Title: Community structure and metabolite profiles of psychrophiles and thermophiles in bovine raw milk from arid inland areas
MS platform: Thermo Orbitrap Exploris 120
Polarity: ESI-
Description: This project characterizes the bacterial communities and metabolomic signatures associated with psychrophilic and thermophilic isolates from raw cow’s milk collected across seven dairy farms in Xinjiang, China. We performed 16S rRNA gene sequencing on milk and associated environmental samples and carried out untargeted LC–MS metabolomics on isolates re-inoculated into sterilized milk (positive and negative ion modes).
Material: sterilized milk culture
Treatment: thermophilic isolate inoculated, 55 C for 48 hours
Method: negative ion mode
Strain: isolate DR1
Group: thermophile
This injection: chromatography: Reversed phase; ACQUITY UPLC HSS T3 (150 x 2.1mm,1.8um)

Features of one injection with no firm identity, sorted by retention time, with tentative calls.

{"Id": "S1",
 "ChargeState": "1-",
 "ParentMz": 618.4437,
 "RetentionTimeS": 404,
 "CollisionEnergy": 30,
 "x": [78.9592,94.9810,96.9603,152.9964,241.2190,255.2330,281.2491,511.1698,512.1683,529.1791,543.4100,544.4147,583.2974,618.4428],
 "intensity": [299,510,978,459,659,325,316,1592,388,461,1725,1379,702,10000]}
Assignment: Neutral losses: C2H5NO2 to 543.4100.

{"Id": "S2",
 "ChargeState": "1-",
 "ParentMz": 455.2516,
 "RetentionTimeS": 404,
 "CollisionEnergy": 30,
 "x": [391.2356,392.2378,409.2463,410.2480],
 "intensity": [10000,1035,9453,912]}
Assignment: Tentative formulas, best first: C23H40N2O3PS- 0.15. Neutral losses: CH2O2 to 409.2463, CH2O2 + H2O to 391.2356.

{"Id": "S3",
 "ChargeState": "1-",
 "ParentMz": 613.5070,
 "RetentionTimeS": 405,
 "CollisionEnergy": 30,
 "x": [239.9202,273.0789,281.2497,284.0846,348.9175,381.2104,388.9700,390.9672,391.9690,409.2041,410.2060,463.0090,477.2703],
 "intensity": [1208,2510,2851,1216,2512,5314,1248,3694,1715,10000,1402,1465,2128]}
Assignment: Tentative composition C36H69O7-. A better scan would help confirm this.

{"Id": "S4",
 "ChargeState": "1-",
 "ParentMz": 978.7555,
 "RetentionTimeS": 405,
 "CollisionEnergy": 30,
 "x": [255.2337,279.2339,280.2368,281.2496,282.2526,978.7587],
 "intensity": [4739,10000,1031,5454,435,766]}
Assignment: Ion C57H105NO9P-, likely [M-H]- of C57H106NO9P; structure open.
Peak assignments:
- 255.2337 C16H31O2-
- 279.2339 C18H31O2-
- 281.2496 C18H33O2-
- 978.7587 C57H105NO9P- (precursor)
Ranked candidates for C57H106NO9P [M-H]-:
- CCCCCC=CCC=CCCCCCCCC(=O)OC(COC(=O)CCCCCCCCCCCCCCC)COP(=O)(O)OCCNC(=O)CCCCCCCCCC=CCCCCCC: 19%
- not listed: 81%

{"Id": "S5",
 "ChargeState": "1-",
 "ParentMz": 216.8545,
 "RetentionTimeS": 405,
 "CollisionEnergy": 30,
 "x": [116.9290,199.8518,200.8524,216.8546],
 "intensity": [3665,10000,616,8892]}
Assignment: Likely inorganic or metal-containing ion.

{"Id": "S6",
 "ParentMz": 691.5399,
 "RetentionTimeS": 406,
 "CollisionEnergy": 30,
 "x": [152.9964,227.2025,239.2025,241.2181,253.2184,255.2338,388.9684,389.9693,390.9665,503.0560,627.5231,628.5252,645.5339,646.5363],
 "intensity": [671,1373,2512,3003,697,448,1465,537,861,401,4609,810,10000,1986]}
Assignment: Likely inorganic or metal-containing ion.

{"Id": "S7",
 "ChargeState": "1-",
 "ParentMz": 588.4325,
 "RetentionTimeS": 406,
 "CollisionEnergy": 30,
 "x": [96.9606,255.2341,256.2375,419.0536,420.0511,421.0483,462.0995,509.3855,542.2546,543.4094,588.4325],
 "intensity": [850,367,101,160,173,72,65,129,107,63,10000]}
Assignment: Tentative composition C32H62NO6S-. A better scan would help confirm this.
Peak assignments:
- 96.9606 HO4S-
- 255.2341 C16H31O2-
- 509.3855 C30H53O6- loss of C2H9NS
- 543.4094 C31H59O5S- loss of CH3NO
- 588.4325 C32H62NO6S- (precursor)

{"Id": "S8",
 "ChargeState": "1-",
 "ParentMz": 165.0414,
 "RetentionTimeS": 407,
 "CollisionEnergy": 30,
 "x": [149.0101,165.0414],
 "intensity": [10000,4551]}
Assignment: Tentative formulas, best first: C6H13OS2- 0.58. If right, neutral C6H14OS2, [M-H]-.

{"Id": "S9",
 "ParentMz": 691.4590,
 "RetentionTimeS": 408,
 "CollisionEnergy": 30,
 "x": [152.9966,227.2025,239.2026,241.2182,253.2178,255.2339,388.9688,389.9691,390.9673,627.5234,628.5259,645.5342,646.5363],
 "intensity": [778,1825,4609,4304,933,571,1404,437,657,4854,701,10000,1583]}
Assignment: Ion formula C36H68O10P-; adduct and structure open. Some main peaks are unassigned, so the spectrum may be mixed. The spectrum may be mixed.

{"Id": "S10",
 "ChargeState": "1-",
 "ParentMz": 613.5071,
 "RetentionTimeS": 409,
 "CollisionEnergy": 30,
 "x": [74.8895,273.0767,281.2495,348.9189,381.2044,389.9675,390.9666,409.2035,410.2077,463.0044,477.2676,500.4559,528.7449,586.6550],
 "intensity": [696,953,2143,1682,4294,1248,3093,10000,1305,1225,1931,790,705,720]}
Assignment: Tentative composition C36H69O7-. A better scan would help confirm this.

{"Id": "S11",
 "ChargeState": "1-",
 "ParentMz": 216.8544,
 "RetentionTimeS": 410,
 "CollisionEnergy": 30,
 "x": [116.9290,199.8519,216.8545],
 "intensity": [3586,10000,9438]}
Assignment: Likely inorganic or metal-containing ion.

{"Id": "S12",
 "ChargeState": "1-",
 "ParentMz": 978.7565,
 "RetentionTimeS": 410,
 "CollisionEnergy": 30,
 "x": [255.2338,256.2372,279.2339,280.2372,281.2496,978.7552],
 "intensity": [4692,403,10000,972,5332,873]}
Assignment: Ion C57H105NO9P-, likely [M-H]- of C57H106NO9P; structure open.
Peak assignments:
- 255.2338 C16H31O2-
- 279.2339 C18H31O2-
- 281.2496 C18H33O2-
- 978.7552 C57H105NO9P- (precursor)
Ranked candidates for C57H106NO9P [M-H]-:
- CCCCCC=CCC=CCCCCCCCC(=O)OC(COC(=O)CCCCCCCCCCCCCCC)COP(=O)(O)OCCNC(=O)CCCCCCCCCC=CCCCCCC: 19%
- not listed: 81%

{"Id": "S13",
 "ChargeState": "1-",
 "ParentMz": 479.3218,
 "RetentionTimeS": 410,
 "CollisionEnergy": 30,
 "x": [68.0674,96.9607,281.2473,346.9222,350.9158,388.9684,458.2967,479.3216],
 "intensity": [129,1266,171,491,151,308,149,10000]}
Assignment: Ion C28H47O4S-, likely [M-H]- of C28H48O4S; structure open.

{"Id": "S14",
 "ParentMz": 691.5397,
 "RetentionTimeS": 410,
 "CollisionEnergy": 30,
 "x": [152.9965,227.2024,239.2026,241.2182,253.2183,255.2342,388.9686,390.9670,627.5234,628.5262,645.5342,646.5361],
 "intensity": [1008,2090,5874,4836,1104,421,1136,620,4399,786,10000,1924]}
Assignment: Likely inorganic or metal-containing ion. The spectrum may be mixed.

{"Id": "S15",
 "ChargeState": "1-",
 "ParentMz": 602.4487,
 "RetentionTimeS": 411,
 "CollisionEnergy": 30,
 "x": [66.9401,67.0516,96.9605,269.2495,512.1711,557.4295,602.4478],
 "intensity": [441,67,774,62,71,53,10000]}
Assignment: Tentative composition C33H64NO6S-.
Peak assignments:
- 96.9605 HO4S-
- 269.2495 C17H33O2-
- 602.4478 C33H64NO6S- (precursor)
Ranked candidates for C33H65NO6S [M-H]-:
- CCCCCCCCCCCC=CC(O)C(CS(=O)(=O)O)NC(=O)C(O)CCCCCCCCCCCCCCC: 12%
- CCCCCCCCCCCCCCCCC=CC(O)C(CS(=O)(=O)O)NC(=O)C(O)CCCCCCCCCC: 3%
- CCCCCCCCCCC=CC(O)C(CS(=O)(=O)O)NC(=O)C(O)CCCCCCCCCCCCCCCC: 3%
- not listed: 82%

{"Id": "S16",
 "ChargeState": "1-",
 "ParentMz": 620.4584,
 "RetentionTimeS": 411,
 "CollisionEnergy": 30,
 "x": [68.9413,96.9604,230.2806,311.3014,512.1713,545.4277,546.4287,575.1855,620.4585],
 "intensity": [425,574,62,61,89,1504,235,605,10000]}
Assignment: Tentative composition C33H66NO7S-. Another ion of the same compound would help confirm this.
Peak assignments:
- 96.9604 HO4S-
- 545.4277 C31H61O5S- loss of C2H5NO2
- 620.4585 C33H66NO7S- (precursor)

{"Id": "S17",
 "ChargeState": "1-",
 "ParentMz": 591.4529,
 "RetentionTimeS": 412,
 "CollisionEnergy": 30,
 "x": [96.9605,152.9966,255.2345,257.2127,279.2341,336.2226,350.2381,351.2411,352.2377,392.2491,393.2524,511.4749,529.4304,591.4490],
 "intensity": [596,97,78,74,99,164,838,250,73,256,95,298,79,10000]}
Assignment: Tentative composition C32H64NO6S-. What was isolated is the M+1 isotope of that ion.

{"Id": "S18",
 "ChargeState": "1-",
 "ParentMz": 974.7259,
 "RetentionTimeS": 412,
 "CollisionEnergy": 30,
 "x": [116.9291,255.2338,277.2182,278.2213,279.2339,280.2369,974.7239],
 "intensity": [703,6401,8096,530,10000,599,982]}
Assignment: Ion C57H101NO9P-, likely [M-H]- of C57H102NO9P; structure open.
Peak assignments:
- 255.2338 C16H31O2-
- 277.2182 C18H29O2-
- 279.2339 C18H31O2-
- 974.7239 C57H101NO9P- (precursor)
Ranked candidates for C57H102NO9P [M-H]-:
- CCC=CCC=CCC=CCCCCCCCC(=O)OC(COC(=O)CCCCCCCCCCCCCCC)COP(=O)(O)OCCNC(=O)CCCCCCCC=CCC=CCCCCC: 30%
- CCC=CCC=CCC=CCCCCCCCC(=O)OCC(COP(=O)(O)OCCNC(=O)CCCCCCCC=CCC=CCCCCC)OC(=O)CCCCCCCCCCCCCCC: 10%
- not listed: 60%

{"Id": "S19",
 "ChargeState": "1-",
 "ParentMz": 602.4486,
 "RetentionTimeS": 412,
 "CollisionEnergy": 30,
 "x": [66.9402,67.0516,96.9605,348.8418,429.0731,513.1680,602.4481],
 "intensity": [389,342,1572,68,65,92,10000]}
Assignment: Tentative composition C33H64NO6S-.
Peak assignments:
- 96.9605 HO4S-
- 602.4481 C33H64NO6S- (precursor)
Ranked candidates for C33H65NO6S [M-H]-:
- CCCCCCCCCCCC=CC(O)C(CS(=O)(=O)O)NC(=O)C(O)CCCCCCCCCCCCCCC: 12%
- CCCCCCCCCCCCCCCCC=CC(O)C(CS(=O)(=O)O)NC(=O)C(O)CCCCCCCCCC: 3%
- CCCCCCCCCCC=CC(O)C(CS(=O)(=O)O)NC(=O)C(O)CCCCCCCCCCCCCCCC: 3%
- not listed: 82%

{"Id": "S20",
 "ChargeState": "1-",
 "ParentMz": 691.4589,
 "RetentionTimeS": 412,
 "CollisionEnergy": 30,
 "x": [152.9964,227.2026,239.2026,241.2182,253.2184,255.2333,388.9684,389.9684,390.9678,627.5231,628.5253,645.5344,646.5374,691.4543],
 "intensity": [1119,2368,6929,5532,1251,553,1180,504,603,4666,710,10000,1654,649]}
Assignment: Ion formula C36H68O10P-; adduct and structure open. Some main peaks are unassigned, so the spectrum may be mixed. The spectrum may be mixed.

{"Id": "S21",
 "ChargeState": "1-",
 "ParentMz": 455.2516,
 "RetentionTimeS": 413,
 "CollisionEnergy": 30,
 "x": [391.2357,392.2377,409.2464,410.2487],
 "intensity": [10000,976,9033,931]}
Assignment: Tentative formulas, best first: C23H40N2O3PS- 0.12. Neutral losses: CH2O2 to 409.2464, CH2O2 + H2O to 391.2357.

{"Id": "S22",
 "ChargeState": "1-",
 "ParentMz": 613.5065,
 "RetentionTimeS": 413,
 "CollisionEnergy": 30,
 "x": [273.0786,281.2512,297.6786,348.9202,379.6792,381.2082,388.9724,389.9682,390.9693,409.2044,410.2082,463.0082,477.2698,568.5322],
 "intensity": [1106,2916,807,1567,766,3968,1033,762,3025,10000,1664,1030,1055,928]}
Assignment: Tentative composition C36H69O7-. A better scan would help confirm this.

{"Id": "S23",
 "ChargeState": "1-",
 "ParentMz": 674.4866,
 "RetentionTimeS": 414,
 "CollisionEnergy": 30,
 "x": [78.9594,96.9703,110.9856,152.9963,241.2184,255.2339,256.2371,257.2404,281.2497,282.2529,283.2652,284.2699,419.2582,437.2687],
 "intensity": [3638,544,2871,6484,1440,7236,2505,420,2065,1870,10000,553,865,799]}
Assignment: Lipid PA 34:1 (C37H71O8P, [M-H]-); chains and positions are not fixed. What was isolated is the M+1 isotope of that ion.

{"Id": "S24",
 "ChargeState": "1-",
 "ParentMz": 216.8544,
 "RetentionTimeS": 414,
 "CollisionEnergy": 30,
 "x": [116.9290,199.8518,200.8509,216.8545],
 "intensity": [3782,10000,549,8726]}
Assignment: Likely inorganic or metal-containing ion.

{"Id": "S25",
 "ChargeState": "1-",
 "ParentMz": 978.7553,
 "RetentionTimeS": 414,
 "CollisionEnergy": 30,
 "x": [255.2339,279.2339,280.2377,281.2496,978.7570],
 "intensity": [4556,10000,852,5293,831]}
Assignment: Ion C57H105NO9P-, likely [M-H]- of C57H106NO9P; structure open. Class: Glycerophospholipids.
Peak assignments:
- 255.2339 C16H31O2-
- 279.2339 C18H31O2-
- 281.2496 C18H33O2-
- 978.7570 C57H105NO9P- (precursor)
Ranked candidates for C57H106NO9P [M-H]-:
- CCCCCC=CCC=CCCCCCCCC(=O)OC(COC(=O)CCCCCCCCCCCCCCC)COP(=O)(O)OCCNC(=O)CCCCCCCCCC=CCCCCCC: 19%
- not listed: 81%

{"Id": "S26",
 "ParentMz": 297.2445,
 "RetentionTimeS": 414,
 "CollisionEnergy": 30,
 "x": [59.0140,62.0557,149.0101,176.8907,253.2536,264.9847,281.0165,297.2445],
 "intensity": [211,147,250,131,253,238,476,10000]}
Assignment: Ion formula C18H33O3-; adduct and structure open.

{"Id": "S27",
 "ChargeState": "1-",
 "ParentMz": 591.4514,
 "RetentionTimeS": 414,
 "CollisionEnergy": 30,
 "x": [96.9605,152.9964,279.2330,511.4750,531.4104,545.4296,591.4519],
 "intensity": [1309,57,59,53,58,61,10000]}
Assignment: Ion formula C32H64NO6S-; adduct and structure open. What was isolated is the M+1 isotope of that ion.

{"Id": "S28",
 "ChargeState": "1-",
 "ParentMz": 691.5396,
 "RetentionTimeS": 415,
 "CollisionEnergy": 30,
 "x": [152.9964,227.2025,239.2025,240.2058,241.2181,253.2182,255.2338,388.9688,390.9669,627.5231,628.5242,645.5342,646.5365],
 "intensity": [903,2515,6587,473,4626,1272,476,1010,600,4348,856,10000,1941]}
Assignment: Likely inorganic or metal-containing ion. The spectrum may be mixed.

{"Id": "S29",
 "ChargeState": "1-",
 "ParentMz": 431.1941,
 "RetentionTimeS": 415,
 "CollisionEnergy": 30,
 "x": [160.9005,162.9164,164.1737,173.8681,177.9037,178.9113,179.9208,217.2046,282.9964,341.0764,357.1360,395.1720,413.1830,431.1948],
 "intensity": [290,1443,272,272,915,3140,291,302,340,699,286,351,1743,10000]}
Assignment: Neutral losses: H2O to 413.1830, 2 H2O to 395.1720.
